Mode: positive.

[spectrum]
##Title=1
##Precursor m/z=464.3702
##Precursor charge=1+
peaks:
418.332;100 C26H44NO3+
150.091;65 C9H12NO+
136.073;52
419.335;38
69.070;23 C5H9+
446.361;21 C28H48NO3+
149.083;17
122.061;16 C7H8NO+
57.069;15 C4H9+
73.028;15 C3H5O2+
81.068;15
119.083;13
55.053;12 C4H7+
447.360;10
110.062;10
93.069;10 C7H9+
134.057;10
96.044;9 C5H6NO+
400.315;9
372.327;9 C25H42NO+
96.055;9
122.096;9 C8H12N+
109.102;9 C8H13+
121.097;9
133.085;8
151.092;8
162.088;8
135.116;8 C10H15+
Call: Tentative composition C28H50NO4+. Retention time: 4.7 min.

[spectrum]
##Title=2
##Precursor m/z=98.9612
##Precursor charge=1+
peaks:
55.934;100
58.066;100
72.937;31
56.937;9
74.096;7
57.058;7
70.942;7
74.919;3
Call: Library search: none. No formula scored well. Retention time: 6.1 min.

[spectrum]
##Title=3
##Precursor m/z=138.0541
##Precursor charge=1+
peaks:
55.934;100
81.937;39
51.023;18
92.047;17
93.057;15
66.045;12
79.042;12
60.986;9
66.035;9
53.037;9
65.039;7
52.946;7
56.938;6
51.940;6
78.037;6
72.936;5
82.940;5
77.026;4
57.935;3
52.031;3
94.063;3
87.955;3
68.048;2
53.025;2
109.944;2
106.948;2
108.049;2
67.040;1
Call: Ion formula C7H8NO2+; adduct and structure open. A better scan would help confirm this. Much of the strong signal is not assigned to this ion. Retention time: 6.8 min.

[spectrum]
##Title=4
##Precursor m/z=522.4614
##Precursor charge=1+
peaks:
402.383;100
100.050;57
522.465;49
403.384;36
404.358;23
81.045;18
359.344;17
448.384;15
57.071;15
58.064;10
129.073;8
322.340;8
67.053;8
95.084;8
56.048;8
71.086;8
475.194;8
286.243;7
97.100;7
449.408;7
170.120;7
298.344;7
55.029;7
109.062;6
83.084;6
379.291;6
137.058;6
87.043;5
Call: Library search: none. Formula candidates: C31H60N3O3+ 0.25. Fragments with one fitting formula: 97.100 C7H13+, 87.043 C4H7O2+, 81.045 C4H5N2+, 71.086 C5H11+, 58.064 C3H8N+, 57.071 C4H9+, 56.048 C3H6N+, 55.029 C2H3N2+. Retention time: 4.8 min.

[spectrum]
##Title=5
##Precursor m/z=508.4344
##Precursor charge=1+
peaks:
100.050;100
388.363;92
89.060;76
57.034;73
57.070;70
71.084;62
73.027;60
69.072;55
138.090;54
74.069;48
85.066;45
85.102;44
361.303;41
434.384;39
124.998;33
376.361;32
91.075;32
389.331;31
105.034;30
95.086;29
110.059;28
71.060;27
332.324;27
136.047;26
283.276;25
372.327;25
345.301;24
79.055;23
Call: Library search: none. No formula scored well. Fragments with one fitting formula: 95.086 C7H11+, 91.075 C4H11O2+, 89.060 C4H9O2+, 85.102 C6H13+, 85.066 C5H9O+, 79.055 C6H7+, 73.027 C3H5O2+, 71.084 C5H11+, 71.060 C3H7N2+, 57.070 C4H9+, 57.034 C3H5O+. Retention time: 4.7 min.

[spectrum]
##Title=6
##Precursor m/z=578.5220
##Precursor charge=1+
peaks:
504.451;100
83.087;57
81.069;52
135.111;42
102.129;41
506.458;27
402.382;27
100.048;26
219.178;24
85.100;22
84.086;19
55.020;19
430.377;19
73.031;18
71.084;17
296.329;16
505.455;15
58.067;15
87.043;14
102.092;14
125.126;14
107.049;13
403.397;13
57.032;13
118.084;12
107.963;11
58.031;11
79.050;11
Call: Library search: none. No formula scored well. Fragments with one fitting formula: 135.111 C5H15N2O2+, 87.043 C4H7O2+, 85.100 C6H13+, 57.032 C3H5O+. Retention time: 6.0 min.

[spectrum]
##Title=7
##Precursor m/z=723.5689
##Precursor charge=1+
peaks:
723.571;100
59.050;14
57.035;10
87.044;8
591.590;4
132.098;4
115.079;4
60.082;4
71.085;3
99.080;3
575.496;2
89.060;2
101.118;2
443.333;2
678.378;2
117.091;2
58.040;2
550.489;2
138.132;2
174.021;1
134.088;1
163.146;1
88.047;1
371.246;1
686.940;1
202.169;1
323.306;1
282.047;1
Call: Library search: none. No formula scored well. Fragments with one fitting formula: 89.060 C4H9O2+, 87.044 C4H7O2+, 71.085 C5H11+, 60.082 C3H10N+, 59.050 C3H7O+, 57.035 C3H5O+. Retention time: 5.5 min.

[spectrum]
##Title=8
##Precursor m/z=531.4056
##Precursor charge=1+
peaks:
57.070;100 C4H9+
105.000;97 C3H5O2S+
71.086;58 C5H11+
73.028;46 C3H5O2+
85.102;27 C6H13+
55.018;13 C3H3O+
77.004;13 C2H5OS+
55.055;7 C4H7+
106.003;7
106.995;6
97.102;5 C7H13+
83.083;5
58.994;4 C2H3S+
460.494;3
58.075;3
81.069;3
74.031;3
79.000;3
72.091;2
85.071;2
69.070;2
61.011;2
86.103;2
177.024;2
357.294;2
217.084;2
62.989;2
165.161;1
Call: Likely CCCCCCCCCCCCOC(=O)CCSCCC(=O)OCCCCCCC(O)CCCCC or a close isomer (C30H58O5S, [M+H]+). Class: Carboxylic acids and derivatives. Retention time: 5.0 min.
Candidates for C30H58O5S [M+H]+, with the chance of each: Didodecyl 3,3'-sulphinylbispropionate, CCCCCCCCCCCCOC(=O)CC[S+]([O-])CCC(=O)OCCCCCCCCCCCC 0.30 | CCCCCCCCCCCCOC(=O)CCSCCC(=O)OCCCCCCC(O)CCCCC 0.05 | CCCCCCCCCCCCOC(=O)CCSCC(O)C(=O)OCCCCCCCCCCCC 0.04 | CC(C)CCCCCCCCCOC(=O)CC[S+]([O-])CCC(=O)OCCCCCCCCCC(C)C (in silico) 0.03 | CCCCCCCCCCCCOC(=O)CCSCCC(=O)OCCCCCCCCCCCCO (in silico) 0.03 | other 0.55

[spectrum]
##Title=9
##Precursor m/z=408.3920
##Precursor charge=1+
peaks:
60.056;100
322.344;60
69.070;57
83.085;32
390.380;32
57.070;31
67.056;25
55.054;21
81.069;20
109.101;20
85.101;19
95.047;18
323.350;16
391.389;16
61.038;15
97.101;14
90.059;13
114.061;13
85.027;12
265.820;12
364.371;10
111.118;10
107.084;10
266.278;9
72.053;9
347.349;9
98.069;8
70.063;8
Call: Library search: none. Formula candidates: C25H50N3O+ 0.23. Mass differences fit H2O to 390.380. Fragments with one fitting formula: 111.118 C8H15+, 109.101 C8H13+, 97.101 C7H13+, 85.101 C6H13+, 83.085 C6H11+, 69.070 C5H9+, 57.070 C4H9+, 55.054 C4H7+. Retention time: 4.5 min.

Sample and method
Study organism: Marine sponges, algae and tunicates
Study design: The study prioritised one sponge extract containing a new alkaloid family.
This injection: method: UPLC-QTOF MS/MS, Agilent 6545; material: marine sponge n-BuOH extract; extract: n-BuOH partition of EtOH extract
Title: Marine Specimens Lab
